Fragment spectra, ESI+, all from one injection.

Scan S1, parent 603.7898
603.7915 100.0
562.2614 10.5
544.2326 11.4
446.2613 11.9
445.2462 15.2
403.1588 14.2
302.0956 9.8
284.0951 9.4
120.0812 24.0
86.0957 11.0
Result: Small ions: 86.0957 C5H12N+. Commonly read as 86.0957 (leucine or isoleucine immonium), though other structures fit. RT = 2.4 min

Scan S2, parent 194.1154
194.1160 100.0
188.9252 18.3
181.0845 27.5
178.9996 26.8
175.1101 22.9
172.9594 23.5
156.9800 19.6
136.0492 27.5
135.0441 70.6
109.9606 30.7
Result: No confident match or formula. RT = 2.4 min

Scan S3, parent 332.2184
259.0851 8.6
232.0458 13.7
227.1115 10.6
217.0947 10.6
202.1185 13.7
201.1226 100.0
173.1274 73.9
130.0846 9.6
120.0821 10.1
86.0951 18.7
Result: Ion formula probably C15H30N3O5+. (p = 0.56). RT = 2.4 min.
Possible structures for C15H29N3O5 [M+H]+ (probability): Ser-Leu-Leu, CC(C)CC(NC(=O)C(CC(C)C)NC(=O)C(N)CO)C(=O)O, p=0.22; Ser-Ile-Ile, CCC(C)C(NC(=O)C(NC(=O)C(N)CO)C(C)CC)C(=O)O, p=0.08; Ser-Leu-Ile, CCC(C)C(NC(=O)C(CC(C)C)NC(=O)C(N)CO)C(=O)O, p=0.07; Ser-Ile-Leu, CCC(C)C(NC(=O)C(N)CO)C(=O)NC(CC(C)C)C(=O)O, p=0.05; not listed, p=0.58
Fragment ions: 202.1185 C8H16N3O3+; 201.1226 C9H17N2O3+; 173.1274 C8H17N2O2+; 86.0951 C5H12N+

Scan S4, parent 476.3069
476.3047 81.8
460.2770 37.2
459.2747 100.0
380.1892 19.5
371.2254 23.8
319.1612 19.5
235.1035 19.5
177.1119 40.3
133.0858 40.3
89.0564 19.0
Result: Ion formula probably C20H46NO11+. RT = 2.4 min

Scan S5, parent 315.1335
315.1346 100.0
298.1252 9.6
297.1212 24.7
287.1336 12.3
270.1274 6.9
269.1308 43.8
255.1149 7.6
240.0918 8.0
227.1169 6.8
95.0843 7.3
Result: Precursor loses H2O to 297.1212. RT = 2.4 min

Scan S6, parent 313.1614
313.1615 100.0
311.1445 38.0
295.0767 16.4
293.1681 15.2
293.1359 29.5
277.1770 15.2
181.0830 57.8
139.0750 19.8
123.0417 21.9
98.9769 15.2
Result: No confident match or formula. RT = 2.4 min

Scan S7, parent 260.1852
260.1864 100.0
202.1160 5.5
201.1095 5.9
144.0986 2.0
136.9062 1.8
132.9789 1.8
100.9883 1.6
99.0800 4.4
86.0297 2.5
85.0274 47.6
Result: Small ions: 99.0800 C6H11O+, 85.0274 C4H5O2+. Ranked ion formulas (unconfirmed): C13H26NO4+ (27% of fragment height). RT = 2.5 min

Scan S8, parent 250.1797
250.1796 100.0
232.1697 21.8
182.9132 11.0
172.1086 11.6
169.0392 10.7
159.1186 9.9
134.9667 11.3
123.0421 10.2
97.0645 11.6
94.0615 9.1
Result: Composition C15H24NO2+; not identified further. RT = 2.5 min

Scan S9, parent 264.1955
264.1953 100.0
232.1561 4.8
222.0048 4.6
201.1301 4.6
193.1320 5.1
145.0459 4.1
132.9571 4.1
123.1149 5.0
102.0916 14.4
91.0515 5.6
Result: Likely formula C16H25NO2 ([M+H]+, ion C16H26NO2+). RT = 2.5 min

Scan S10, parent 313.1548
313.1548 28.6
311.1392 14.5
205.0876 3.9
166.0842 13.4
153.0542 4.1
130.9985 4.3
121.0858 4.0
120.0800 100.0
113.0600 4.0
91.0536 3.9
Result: Tentatively Phe-Phe, NC(Cc1ccccc1)C(=O)NC(Cc1ccccc1)C(=O)O or a related isomer (C18H20N2O3, [M+H]+). Class: Carboxylic acids and derivatives. (p = 0.56). RT = 2.5 min.
Possible structures for C18H20N2O3 [M+H]+ (probability): Phe-Phe, NC(Cc1ccccc1)C(=O)NC(Cc1ccccc1)C(=O)O, p=0.56; Cc1ccc(NC(=O)NC(Cc2ccccc2)C(=O)O)cc1C, p=0.03; not listed, p=0.41
Fragment ions: 313.1548 precursor; 153.0542 C8H9O3+; 120.0800 C8H10N+; 113.0600 C6H9O2+

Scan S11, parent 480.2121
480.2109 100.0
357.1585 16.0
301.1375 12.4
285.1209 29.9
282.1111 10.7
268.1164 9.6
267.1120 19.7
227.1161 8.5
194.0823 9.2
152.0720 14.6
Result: Ion formula probably C26H30N3O6+. (p = 0.54). RT = 2.5 min.
Fragment ions: 480.2109 precursor; 357.1585 C23H21N2O2+; 301.1375 C13H21N2O6+; 285.1209 C16H17N2O3+; 282.1111 C17H16NO3+; 267.1120 C16H15N2O2+; 227.1161 C14H15N2O+; 194.0823 C13H10N2+•

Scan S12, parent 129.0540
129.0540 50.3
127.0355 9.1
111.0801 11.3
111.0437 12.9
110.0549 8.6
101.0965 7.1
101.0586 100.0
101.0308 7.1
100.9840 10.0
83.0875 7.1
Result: Composition C6H9O3+; not identified further. A better scan would help confirm this. (p = 0.95). RT = 2.6 min.
Possible structures for C6H10O4 [M+H-H2O]+ (probability): Monomethyl glutaric acid, COC(=O)CCCC(=O)O, p=0.25; adipic acid, O=C(O)CCCCC(=O)O, p=0.08; 2-Methylglutaric acid, CC(CCC(=O)O)C(=O)O, p=0.03; not listed, p=0.64
Fragment ions: 129.0540 precursor; 111.0437 C6H7O2+ (H2O lost); 101.0586 C5H9O2+ (CO lost)

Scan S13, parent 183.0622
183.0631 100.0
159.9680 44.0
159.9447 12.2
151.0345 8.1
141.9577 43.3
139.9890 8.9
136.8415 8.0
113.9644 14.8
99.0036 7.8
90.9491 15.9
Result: Likely inorganic or metal-containing ion. A better scan would help confirm this. (p = 0.78). RT = 2.6 min

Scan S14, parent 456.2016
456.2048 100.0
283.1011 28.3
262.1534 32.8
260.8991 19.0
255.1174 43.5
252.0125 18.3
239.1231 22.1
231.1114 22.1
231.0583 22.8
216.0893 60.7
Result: Unknown. RT = 2.6 min

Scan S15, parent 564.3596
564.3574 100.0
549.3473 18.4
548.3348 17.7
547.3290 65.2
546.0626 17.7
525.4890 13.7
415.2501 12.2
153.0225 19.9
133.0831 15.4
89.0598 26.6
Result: Composition C24H54NO13+; not identified further. A better scan would help confirm this. RT = 2.6 min

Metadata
Sample origin: Homo sapiens
Acquired on: maXis 4G
Preparation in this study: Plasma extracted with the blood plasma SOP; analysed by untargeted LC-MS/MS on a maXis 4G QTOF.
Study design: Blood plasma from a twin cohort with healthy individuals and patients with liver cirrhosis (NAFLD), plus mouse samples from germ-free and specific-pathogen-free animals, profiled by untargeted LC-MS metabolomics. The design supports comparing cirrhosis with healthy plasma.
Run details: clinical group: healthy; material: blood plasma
Project: Nobel twin study blood plasma
Tags: blood, serum, twins, NAFLD, Cirrhosis
